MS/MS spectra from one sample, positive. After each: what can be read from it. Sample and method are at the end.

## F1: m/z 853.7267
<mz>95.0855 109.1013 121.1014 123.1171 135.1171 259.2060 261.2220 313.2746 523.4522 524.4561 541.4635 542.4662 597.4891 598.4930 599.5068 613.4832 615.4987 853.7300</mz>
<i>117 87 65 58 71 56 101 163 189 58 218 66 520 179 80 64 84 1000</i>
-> Tentative composition C55H97O6+. RT 27.0 min.
Peak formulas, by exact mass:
- 853.7300 C55H97O6+ precursor
- 615.4987 C39H67O5+
- 613.4832 C39H65O5+
- 597.4891 C39H65O4+
- 541.4635 C36H61O3+
- 523.4522 C36H59O2+
- 313.2746 C19H37O3+
- 261.2220 C18H29O+
- 259.2060 C18H27O+
- 135.1171 C10H15+
- 123.1171 C9H15+
- 121.1014 C9H13+
- 109.1013 C8H13+
- 95.0855 C7H11+

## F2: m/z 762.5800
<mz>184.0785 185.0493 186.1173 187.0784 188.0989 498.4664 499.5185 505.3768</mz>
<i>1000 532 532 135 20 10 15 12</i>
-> Tentative composition C45H81NO6P+. Much of the strong signal is not assigned to this ion. RT 19.0 min.

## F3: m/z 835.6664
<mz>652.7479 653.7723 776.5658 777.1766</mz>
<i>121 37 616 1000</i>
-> Ion formula C47H93N2NaO6P+; adduct and structure open. A better scan would help confirm this. Much of the strong signal is not assigned to this ion. RT 23.2 min.

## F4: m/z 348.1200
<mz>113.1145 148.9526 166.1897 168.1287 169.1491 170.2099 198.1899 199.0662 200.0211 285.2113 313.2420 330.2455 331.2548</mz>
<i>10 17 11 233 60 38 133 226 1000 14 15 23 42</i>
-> Tentative composition C19H19NNaO4+. A better scan would help confirm this. Much of the strong signal is not assigned to this ion. RT 3.0 min.

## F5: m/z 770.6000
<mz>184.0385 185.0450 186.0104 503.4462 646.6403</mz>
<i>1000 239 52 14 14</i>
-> Tentatively the lipid PC 36:2 (C44H84NO8P, [M+H-H2O]+). What was isolated is the M+2 isotope of that ion. RT 20.2 min.

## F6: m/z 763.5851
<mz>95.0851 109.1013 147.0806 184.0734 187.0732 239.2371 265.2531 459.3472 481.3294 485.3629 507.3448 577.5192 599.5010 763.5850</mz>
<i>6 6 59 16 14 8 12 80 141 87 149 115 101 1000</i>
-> Ion C47H80NaO6+, likely [M+Na]+ of C47H80O6; structure open. This ion alone may not settle the call. RT 25.2 min.
Peak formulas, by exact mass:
- 763.5850 C47H80NaO6+ precursor
- 507.3448 C31H48NaO4+
- 485.3629 C31H49O4+
- 459.3472 C29H47O4+
- 265.2531 C18H33O+
- 239.2371 C16H31O+
- 187.0732 C10H12NaO2+
- 184.0734 C9H12O4+•
- 147.0806 C10H11O+
- 109.1013 C8H13+

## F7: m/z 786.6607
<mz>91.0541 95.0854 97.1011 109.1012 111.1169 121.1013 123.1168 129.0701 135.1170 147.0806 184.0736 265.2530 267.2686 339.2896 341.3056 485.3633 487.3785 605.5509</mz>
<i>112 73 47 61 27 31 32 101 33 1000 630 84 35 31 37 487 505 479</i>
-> Fragments with one fitting formula: 129.0701 C10H9+, 109.1012 C8H13+, 95.0854 C7H11+, 91.0541 C7H7+. RT 26.0 min.

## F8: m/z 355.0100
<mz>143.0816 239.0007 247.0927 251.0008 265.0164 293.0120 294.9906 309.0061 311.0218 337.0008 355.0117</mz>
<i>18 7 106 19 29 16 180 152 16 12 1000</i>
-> Mass differences fit CH2O2 to 309.0061. Fragments with one fitting formula: 143.0816 C6H11N2O2+. RT 2.1 min.

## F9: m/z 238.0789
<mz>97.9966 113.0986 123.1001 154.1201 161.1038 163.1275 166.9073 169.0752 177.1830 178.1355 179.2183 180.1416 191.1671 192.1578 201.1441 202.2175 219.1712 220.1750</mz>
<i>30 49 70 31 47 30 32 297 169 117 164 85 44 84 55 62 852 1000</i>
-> Tentative composition C11H10F2N3O+. A better scan would help confirm this. RT 2.5 min.

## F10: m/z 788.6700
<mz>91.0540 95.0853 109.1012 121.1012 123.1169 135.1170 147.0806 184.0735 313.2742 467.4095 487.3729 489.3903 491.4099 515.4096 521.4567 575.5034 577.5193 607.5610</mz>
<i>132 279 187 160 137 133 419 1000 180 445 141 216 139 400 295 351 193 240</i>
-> Fragments with one fitting formula: 135.1170 C10H15+, 123.1169 C9H15+, 121.1012 C9H13+, 109.1012 C8H13+, 95.0853 C7H11+, 91.0540 C7H7+. RT 26.0 min.

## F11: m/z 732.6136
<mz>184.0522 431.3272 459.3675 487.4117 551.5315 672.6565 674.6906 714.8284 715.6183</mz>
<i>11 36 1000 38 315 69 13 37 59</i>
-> Tentative composition C43H83NNaO6+. This ion alone may not settle the call. RT 25.3 min.
Peak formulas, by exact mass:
- 459.3675 C26H51O6+

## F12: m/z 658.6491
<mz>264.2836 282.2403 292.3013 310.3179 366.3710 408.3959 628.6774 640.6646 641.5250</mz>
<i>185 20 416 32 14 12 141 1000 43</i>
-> Ion formula C44H84NO2+; adduct and structure open. A better scan would help confirm this. RT 25.3 min.

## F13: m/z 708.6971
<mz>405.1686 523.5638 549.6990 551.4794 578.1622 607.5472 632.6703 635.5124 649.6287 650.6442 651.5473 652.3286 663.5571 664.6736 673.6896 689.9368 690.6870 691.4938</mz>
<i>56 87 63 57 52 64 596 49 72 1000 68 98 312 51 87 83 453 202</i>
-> Mass differences fit H2O to 690.6870. Tentative formulas, best first: C44H90N3O3+, score 0.11. RT 25.4 min.

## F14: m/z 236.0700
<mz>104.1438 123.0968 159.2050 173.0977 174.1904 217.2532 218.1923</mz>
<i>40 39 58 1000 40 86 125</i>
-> Ion formula C10H15NNaO2S+; adduct and structure open. This ion alone may not settle the call. RT 2.7 min.

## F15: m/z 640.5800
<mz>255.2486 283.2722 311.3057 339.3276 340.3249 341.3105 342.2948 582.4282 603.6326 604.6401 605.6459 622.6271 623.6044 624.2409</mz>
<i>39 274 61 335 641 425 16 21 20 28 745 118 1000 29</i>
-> Tentative composition C39H76NO5+. What was isolated is the M+2 isotope of that ion. RT 23.4 min.

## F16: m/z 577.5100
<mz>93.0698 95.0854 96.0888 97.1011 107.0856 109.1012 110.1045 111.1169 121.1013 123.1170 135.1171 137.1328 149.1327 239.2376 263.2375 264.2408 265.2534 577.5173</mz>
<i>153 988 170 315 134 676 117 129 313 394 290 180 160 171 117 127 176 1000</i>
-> Fragments with one fitting formula: 149.1327 C11H17+, 137.1328 C10H17+, 135.1171 C10H15+, 123.1170 C9H15+, 121.1013 C9H13+, 111.1169 C8H15+, 109.1012 C8H13+, 107.0856 C8H11+, 97.1011 C7H13+, 95.0854 C7H11+, 93.0698 C7H9+. Tentative formulas, best first: C39H65N2O+, score 0.14. RT 27.4 min.

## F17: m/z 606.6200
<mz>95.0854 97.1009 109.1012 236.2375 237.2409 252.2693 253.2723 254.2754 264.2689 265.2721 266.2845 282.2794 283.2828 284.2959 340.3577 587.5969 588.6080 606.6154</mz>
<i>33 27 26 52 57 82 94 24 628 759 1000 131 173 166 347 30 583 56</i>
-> Ion C40H80NO2+, likely [M+H]+ of C40H79NO2; structure open. RT 24.5 min.
Possible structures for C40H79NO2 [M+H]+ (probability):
- N-[(E,2S,3R)-3-hydroxyoctadec-4-en-2-yl]docosanamide, CCCCCCCCCCCCCC=CC(O)C(C)NC(=O)CCCCCCCCCCCCCCCCCCCCC: 41%
- none of these: 59%
Peak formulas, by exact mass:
- 606.6154 C40H80NO2+ precursor
- 588.6080 C40H78NO+ loss of H2O
- 340.3577 C22H46NO+
- 284.2959 C18H38NO+
- 282.2794 C18H36NO+
- 266.2845 C18H36N+
- 264.2689 C18H34N+
- 252.2693 C17H34N+
- 236.2375 C16H30N+

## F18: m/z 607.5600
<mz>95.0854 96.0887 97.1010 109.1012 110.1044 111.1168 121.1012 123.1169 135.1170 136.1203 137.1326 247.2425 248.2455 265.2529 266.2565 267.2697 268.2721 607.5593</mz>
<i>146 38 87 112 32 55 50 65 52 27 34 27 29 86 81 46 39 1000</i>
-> Fragments with one fitting formula: 137.1326 C10H17+, 135.1170 C10H15+, 123.1169 C9H15+, 121.1012 C9H13+, 111.1168 C8H15+, 109.1012 C8H13+, 97.1010 C7H13+, 95.0854 C7H11+. RT 28.8 min.

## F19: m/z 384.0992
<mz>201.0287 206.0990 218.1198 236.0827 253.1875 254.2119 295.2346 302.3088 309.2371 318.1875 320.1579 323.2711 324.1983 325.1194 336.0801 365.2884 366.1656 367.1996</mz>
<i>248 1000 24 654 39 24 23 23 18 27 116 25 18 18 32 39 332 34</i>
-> [M+Na]+ of C17H19N3O4S, probably Omeprazole sulfone, COc1ccc2nc(S(=O)(=O)Cc3ncc(C)c(OC)c3C)[nH]c2c1. Likely class: Benzimidazoles. A better scan would help confirm this. RT 2.8 min.
Possible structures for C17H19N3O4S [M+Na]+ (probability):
- Omeprazole sulfone, COc1ccc2nc(S(=O)(=O)Cc3ncc(C)c(OC)c3C)[nH]c2c1: 76%
- 5-hydroxyomeprazole, COc1ccc2nc([S+]([O-])Cc3ncc(CO)c(OC)c3C)[nH]c2c1: 4%
- none of these: 20%
Peak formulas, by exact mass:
- 206.0990 C12H16NS+ loss of C5H3N2NaO4

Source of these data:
Source: Homo sapiens
MS platform: LTQ Velos ETD
Preparation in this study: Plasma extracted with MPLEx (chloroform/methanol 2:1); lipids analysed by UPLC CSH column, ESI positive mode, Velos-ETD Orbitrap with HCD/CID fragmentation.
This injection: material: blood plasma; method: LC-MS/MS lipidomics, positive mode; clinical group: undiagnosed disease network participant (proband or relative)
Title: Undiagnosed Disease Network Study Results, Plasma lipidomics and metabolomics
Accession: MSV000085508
